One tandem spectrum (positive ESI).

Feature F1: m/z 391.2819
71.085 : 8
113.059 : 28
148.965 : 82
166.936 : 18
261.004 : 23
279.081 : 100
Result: Tentative composition C24H39O4+. A better scan would help confirm this. Much of the strong signal is not assigned to this ion. Eluted at 0.0 min.

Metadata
Species: Mus musculus
Mass spectrometer: LTQ Orbitrap Velos
Preparation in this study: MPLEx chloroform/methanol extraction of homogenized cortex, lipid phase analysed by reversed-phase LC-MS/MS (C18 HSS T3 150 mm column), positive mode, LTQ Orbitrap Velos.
Run details: time: 4 days; treatment: wild-type West Nile virus; material: brain cortex; strain: C57BL/6J; extract: MPLEx chloroform/methanol, lipid phase; method: LC-MS/MS lipidomics, positive mode, C18 150 mm
Project: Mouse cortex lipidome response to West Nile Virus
Keywords: omics, lipidomics, WNV
Accession: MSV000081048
